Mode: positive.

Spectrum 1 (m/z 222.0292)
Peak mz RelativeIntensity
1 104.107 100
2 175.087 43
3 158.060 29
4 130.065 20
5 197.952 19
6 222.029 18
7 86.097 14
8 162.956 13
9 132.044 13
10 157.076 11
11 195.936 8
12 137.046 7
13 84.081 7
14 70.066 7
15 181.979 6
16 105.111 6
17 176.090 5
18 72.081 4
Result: Mass differences fit C3H9N to 162.956. Ion formula probably C5H14KNO4P+. A better scan would help confirm this. RT 0.5 min.

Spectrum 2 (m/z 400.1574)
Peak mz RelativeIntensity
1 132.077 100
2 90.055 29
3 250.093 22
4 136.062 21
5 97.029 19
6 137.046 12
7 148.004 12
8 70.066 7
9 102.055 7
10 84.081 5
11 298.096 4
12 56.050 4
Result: By mass alone: 97.029 C5H5O2+, 90.055 C3H8NO2+, 70.066 C4H8N+. RT 0.5 min.

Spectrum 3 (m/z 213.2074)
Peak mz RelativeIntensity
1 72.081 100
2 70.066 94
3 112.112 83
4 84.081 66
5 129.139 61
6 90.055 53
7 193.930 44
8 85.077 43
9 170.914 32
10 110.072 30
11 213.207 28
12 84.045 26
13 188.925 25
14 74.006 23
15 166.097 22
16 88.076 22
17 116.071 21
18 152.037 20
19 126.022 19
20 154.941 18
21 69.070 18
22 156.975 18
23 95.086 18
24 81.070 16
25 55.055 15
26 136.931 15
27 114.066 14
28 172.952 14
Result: Ion formula probably C11H25N4+. The call may need more than this one scan. RT 0.5 min.

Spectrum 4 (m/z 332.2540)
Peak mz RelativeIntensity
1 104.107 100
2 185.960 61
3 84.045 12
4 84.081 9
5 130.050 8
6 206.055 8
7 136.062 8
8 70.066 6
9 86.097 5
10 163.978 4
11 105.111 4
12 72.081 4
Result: By mass alone: 104.107 C5H14NO+, 84.081 C5H10N+, 84.045 C4H6NO+. RT 0.5 min.

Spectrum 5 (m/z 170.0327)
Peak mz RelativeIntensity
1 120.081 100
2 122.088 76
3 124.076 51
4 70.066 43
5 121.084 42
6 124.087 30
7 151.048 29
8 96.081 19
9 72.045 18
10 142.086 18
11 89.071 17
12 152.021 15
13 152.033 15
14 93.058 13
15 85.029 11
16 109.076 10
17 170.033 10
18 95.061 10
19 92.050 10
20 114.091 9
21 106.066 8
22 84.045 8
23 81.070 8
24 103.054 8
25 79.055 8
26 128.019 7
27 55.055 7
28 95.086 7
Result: Ion formula C4H9KN3O2+; adduct and structure open. Another ion of the same compound would help confirm this. Much of the strong signal is not assigned to this ion. RT 0.5 min.

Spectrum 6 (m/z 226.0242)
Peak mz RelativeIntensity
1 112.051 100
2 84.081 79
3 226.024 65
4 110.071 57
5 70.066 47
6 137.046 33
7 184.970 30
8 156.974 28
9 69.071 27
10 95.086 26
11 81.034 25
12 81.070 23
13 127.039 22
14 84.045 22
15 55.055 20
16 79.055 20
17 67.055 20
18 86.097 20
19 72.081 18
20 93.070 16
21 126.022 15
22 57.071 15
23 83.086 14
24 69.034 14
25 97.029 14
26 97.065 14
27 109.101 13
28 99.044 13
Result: By mass alone: 112.051 C4H6N3O+. RT 0.5 min.

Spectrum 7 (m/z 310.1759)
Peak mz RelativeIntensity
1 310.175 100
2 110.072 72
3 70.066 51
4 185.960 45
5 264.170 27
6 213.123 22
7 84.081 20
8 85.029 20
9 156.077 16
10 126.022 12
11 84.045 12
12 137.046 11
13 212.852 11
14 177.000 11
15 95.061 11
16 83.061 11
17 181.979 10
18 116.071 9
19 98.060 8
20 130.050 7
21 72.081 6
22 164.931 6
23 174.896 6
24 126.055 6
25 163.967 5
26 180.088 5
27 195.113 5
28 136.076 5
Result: [M+H]+ of C15H23N3O4; a weak lead is Pro-Pro-Pro, O=C(O)C1CCCN1C(=O)C1CCCN1C(=O)C1CCCN1 or something close to it. RT 0.5 min.
Possible structures for C15H23N3O4 [M+H]+ (probability): Pro-Pro-Pro, O=C(O)C1CCCN1C(=O)C1CCCN1C(=O)C1CCCN1 (0.55) | none of these (0.45)

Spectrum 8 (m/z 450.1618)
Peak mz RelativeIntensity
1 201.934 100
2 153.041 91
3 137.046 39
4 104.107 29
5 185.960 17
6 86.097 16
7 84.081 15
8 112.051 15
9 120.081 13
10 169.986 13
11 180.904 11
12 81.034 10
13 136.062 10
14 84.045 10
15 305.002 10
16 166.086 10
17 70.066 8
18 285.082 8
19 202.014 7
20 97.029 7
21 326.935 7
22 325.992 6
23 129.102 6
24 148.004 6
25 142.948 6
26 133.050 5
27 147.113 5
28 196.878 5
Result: By mass alone: 104.107 C5H14NO+, 86.097 C5H12N+, 84.081 C5H10N+. RT 0.5 min.

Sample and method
Source: Mus musculus
Mass spectrometer: Q Exactive
Run details: material: heart slices; method: C8 column, positive mode, Q Exactive; extract: methanol-water (1:1); latitude and longitude as deposited: 35.19 N, 97.44 W
Project: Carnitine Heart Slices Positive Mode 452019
